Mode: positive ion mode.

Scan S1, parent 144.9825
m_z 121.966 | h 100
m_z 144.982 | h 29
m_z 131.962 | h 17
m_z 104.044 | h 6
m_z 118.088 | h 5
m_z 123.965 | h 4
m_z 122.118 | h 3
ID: Likely inorganic or metal-containing ion. Eluted at 587 s.

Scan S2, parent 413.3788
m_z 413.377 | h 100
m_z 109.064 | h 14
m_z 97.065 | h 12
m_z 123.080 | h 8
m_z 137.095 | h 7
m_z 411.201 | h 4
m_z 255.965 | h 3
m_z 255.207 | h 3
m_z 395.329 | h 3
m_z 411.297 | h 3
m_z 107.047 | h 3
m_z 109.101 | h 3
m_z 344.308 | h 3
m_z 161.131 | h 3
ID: Assigned ions: 109.064 C7H9O+, 97.065 C6H9O+. Ion formula probably C29H49O+. Eluted at 594 s.

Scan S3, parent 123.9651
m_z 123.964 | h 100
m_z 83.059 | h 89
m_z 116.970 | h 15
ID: Likely inorganic or metal-containing ion. This scan alone may not settle the call. Eluted at 588 s.

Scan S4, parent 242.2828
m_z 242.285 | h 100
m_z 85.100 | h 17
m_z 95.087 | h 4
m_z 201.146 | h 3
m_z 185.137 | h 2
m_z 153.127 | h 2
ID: The ion is C16H36N+. This scan alone may not settle the call. Eluted at 582 s.

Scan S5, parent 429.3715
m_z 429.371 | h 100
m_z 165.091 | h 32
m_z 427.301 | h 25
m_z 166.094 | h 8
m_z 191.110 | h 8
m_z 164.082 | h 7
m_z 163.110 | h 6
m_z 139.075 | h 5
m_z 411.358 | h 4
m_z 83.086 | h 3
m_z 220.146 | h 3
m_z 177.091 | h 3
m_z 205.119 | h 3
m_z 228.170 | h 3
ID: The ion is C29H49O2+. This scan alone may not settle the call. Eluted at 583 s.

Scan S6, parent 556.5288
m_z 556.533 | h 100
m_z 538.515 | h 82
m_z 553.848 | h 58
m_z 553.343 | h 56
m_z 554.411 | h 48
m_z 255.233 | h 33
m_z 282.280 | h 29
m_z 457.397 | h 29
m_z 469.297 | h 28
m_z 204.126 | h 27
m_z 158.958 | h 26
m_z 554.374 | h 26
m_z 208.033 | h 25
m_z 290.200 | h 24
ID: Neutral losses: H2O to 538.515. Ion formula probably C34H70NO4+. Some main peaks are unassigned, so the spectrum may be mixed. Eluted at 589 s.

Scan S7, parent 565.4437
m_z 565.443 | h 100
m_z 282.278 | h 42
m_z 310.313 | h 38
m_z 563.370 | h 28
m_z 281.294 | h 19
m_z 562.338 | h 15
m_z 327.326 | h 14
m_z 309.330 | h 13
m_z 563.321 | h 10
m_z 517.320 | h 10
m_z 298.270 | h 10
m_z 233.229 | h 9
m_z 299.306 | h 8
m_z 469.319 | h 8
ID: Ion formula probably C32H62NaO6+. Another ion of the same compound would help confirm this. Eluted at 585 s.

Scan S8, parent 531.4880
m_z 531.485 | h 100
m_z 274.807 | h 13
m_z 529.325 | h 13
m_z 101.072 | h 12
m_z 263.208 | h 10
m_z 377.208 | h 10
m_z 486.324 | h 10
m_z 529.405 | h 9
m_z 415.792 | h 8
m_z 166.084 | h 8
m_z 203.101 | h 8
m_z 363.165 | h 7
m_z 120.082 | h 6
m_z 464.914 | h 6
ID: Ion formula probably C32H64N2NaO2+. Another ion of the same compound would help confirm this. Eluted at 582 s.

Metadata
Organism: Homo sapiens
Instrument: maXis
Preparation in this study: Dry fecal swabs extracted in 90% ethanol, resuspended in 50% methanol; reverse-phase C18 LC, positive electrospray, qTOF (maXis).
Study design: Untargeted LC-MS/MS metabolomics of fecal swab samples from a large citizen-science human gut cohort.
Material: feces
Clinical group: unhealthy (not otherwise specified)
Extract: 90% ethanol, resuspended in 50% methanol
Study: AmericanGut3K dataset
